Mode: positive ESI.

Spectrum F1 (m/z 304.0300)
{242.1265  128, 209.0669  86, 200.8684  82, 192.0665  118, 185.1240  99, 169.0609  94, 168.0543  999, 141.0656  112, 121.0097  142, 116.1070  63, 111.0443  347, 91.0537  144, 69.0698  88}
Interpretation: Low-mass fragments fit 91.0537 C7H7+, 69.0698 C5H9+.

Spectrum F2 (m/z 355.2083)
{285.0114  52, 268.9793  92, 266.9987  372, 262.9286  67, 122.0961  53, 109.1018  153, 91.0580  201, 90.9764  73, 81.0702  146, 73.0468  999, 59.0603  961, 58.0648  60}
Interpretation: Low-mass fragments fit 122.0961 C8H12N+, 109.1018 C8H13+, 81.0702 C6H9+, 59.0603 C2H7N2+, 58.0648 C3H8N+.

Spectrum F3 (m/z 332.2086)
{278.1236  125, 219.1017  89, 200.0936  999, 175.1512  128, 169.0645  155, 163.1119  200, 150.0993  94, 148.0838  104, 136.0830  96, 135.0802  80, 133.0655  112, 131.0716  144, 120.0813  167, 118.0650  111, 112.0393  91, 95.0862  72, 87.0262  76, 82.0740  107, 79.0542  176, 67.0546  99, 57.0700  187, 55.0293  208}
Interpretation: Low-mass fragments fit 120.0813 C8H10N+, 118.0650 C8H8N+, 112.0393 C5H6NO2+, 95.0862 C7H11+, 79.0542 C6H7+, 67.0546 C5H7+, 57.0700 C4H9+, 55.0293 C2H3N2+.

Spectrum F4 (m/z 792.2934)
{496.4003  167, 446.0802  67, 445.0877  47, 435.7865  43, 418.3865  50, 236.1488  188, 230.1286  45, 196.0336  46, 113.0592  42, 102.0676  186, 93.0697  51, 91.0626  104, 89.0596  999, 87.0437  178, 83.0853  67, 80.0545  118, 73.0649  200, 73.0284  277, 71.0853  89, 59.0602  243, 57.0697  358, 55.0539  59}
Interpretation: Low-mass fragments fit 93.0697 C7H9+, 89.0596 C4H9O2+, 87.0437 C4H7O2+, 83.0853 C6H11+, 73.0649 C4H9O+, 73.0284 C3H5O2+, 71.0853 C5H11+, 59.0602 C2H7N2+, 57.0697 C4H9+, 55.0539 C4H7+.

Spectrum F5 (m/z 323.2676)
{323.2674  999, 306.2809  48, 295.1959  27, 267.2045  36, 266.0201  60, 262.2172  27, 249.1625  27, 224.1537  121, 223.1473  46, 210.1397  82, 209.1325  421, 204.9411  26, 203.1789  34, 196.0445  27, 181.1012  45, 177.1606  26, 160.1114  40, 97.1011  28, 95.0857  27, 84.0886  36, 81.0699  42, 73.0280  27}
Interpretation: Low-mass fragments fit 97.1011 C7H13+, 95.0857 C7H11+, 81.0699 C6H9+, 73.0280 C3H5O2+.

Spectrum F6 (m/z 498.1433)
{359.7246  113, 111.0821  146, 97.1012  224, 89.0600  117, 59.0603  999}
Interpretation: Low-mass fragments fit 97.1012 C7H13+, 89.0600 C4H9O2+, 59.0603 C2H7N2+.

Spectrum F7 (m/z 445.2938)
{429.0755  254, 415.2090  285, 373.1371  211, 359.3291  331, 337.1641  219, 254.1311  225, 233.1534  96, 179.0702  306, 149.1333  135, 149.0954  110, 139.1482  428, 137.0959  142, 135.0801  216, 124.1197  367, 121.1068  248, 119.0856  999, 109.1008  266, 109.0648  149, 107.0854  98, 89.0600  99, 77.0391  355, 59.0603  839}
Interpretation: Low-mass fragments fit 139.1482 C10H19+, 137.0959 C9H13O+, 119.0856 C9H11+, 109.1008 C8H13+, 109.0648 C7H9O+, 107.0854 C8H11+, 89.0600 C4H9O2+, 77.0391 C6H5+, 59.0603 C2H7N2+.

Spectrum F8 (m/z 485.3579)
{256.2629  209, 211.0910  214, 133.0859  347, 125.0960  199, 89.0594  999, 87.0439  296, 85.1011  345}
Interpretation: Candidate ion formulas, none certain: C26H49N2O6+ 0.23. Low-mass fragments fit 133.0859 C6H13O3+, 125.0960 C8H13O+, 89.0594 C4H9O2+, 87.0439 C4H7O2+, 85.1011 C6H13+.

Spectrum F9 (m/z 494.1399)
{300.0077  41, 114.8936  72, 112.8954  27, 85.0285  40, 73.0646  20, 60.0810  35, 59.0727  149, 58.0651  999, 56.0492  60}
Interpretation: Low-mass fragments fit 58.0651 C3H8N+, 56.0492 C3H6N+.

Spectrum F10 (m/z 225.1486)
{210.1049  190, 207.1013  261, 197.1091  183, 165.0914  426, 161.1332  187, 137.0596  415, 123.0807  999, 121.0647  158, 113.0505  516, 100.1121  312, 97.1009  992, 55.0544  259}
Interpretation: Ion formula probably C13H21O3+.
Possible structures for C13H20O3 [M+H]+ (probability): 0.11 3-[(E)-non-2-enyl]oxolane-2,5-dione, CCCCCCC=CCC1CC(=O)OC1=O; 0.07 3-(7-methyloct-1-enyl)oxolane-2,5-dione, CC(C)CCCCC=CC1CC(=O)OC1=O; 0.82 something else
Fragment ions: 165.0914 C10H13O2+; 161.1332 C12H17+; 137.0596 C8H9O2+; 123.0807 C8H11O+; 121.0647 C8H9O+; 97.1009 C7H13+; 55.0544 C4H7+

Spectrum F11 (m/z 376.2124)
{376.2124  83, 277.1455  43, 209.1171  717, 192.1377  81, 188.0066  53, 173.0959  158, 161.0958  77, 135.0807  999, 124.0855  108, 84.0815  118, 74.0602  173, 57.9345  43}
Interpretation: [M+H]+ of C21H29NO5, probably CC(C)(c1ccc(OCC(O)CN)cc1)c1ccc(OCC(O)CO)cc1.
Possible structures for C21H29NO5 [M+H]+ (probability): 0.82 CC(C)(c1ccc(OCC(O)CN)cc1)c1ccc(OCC(O)CO)cc1; 0.18 something else
Fragment ions: 376.2124 C21H30NO5+ (precursor); 209.1171 C12H17O3+ from *C(C)(C)c1ccc(OCC(O)CO)cc1; 192.1377 C12H18NO+; 173.0959 C12H13O+; 161.0958 C11H13O+; 135.0807 C9H11O+; 84.0815 C5H10N+; 74.0602 C3H8NO+

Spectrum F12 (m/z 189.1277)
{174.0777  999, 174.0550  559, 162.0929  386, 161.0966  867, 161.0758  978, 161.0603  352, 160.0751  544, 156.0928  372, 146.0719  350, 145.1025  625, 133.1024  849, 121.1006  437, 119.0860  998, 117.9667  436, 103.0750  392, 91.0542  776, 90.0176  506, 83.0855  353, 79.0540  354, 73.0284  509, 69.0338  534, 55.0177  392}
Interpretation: Ion formula probably C13H17O+.

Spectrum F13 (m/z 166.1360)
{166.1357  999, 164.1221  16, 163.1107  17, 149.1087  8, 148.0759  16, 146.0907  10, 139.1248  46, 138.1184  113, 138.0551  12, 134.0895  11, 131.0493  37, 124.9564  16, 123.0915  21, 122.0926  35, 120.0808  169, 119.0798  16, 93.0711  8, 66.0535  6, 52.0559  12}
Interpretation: Precursor loses HCN to 139.1248.

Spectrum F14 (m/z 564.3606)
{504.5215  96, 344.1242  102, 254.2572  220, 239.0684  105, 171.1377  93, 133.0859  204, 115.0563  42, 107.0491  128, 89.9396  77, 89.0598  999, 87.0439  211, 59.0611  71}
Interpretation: Tentatively dodecaethylene glycol, OCCOCCOCCOCCOCCOCCOCCOCCOCCOCCOCCOCCO (C24H50O13, [M+NH4]+). Likely class: Organooxygen compounds.
Possible structures for C24H50O13 [M+NH4]+ (probability): 0.54 dodecaethylene glycol, OCCOCCOCCOCCOCCOCCOCCOCCOCCOCCOCCOCCO; 0.46 something else
Fragment ions: 171.1377 C10H19O2+; 133.0859 C6H13O3+; 107.0491 C7H7O+; 89.0598 C4H9O2+; 87.0439 C4H7O2+

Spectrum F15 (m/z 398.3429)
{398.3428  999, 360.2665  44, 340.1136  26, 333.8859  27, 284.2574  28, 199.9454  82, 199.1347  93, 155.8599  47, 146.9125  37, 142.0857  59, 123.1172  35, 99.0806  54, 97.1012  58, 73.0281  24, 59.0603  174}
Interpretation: Low-mass fragments fit 123.1172 C9H15+, 99.0806 C6H11O+, 97.1012 C7H13+, 73.0281 C3H5O2+, 59.0603 C2H7N2+.

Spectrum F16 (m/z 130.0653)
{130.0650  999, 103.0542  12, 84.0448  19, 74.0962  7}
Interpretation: Composition C9H8N+; not identified further.

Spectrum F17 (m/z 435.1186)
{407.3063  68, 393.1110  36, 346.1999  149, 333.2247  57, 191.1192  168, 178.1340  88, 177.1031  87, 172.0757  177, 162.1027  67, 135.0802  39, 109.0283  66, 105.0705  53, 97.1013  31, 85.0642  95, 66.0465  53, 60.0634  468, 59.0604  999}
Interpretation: Ion C18H20ClN6O5+, likely [M+H]+ of C18H19ClN6O5; structure open.
Possible structures for C18H19ClN6O5 [M+H]+ (probability): 0.44 CCN(CC)c1ccc(N=Nc2c(Cl)cc([N+](=O)[O-])cc2[N+](=O)[O-])c(NC(C)=O)c1; 0.56 something else
Fragment ions: 178.1340 C10H16N3+; 172.0757 C11H10NO+; 162.1027 C9H12N3+; 105.0705 C8H9+; 85.0642 C5H9O+; 59.0604 C2H7N2+

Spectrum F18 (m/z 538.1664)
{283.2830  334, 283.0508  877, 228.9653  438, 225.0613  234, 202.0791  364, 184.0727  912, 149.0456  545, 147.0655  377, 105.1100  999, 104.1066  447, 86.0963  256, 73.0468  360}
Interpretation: Low-mass fragments fit 149.0456 C6H5N4O+, 104.1066 C5H14NO+, 86.0963 C5H12N+.

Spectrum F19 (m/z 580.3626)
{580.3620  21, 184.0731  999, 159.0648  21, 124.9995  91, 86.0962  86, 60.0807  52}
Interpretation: Ion C28H55NO9P+, likely [M+H]+ of C28H54NO9P; structure open. Likely class: Glycerophospholipids.
Fragment ions: 580.3620 C28H55NO9P+ (precursor); 184.0731 C5H15NO4P+; 124.9995 C2H6O4P+; 86.0962 C5H12N+; 60.0807 C3H10N+

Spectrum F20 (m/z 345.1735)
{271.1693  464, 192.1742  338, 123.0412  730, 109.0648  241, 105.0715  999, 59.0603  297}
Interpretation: Low-mass fragments fit 109.0648 C7H9O+, 59.0603 C2H7N2+.

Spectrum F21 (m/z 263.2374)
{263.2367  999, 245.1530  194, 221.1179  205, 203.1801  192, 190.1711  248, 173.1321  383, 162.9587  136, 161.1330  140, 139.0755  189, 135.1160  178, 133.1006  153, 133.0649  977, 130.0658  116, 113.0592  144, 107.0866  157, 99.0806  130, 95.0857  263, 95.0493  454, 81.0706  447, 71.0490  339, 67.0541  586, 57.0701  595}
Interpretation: Composition C18H31O+; not identified further.
Possible structures for C18H30O [M+H]+ (probability): 0.14 2,4,6-Tri-tert-butylphenol, CC(C)(C)c1cc(C(C)(C)C)c(O)c(C(C)(C)C)c1; 0.86 something else
Fragment ions: 263.2367 C18H31O+ (precursor); 203.1801 C15H23+; 190.1711 C14H22+•; 161.1330 C12H17+; 135.1160 C10H15+; 133.1006 C10H13+; 99.0806 C6H11O+; 95.0857 C7H11+; 95.0493 C6H7O+; 81.0706 C6H9+; 71.0490 C4H7O+; 67.0541 C5H7+; 57.0701 C4H9+

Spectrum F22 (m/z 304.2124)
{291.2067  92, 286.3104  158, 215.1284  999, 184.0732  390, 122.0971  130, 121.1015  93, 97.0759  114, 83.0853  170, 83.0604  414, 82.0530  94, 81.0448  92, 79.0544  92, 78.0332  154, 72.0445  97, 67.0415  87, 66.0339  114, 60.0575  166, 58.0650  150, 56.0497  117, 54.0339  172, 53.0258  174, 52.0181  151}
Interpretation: Low-mass fragments fit 97.0759 C5H9N2+, 83.0853 C6H11+, 83.0604 C4H7N2+, 81.0448 C4H5N2+, 79.0544 C6H7+, 78.0332 C5H4N+, 72.0445 C3H6NO+, 66.0339 C4H4N+, 58.0650 C3H8N+, 56.0497 C3H6N+, 54.0339 C3H4N+, 52.0181 C3H2N+.
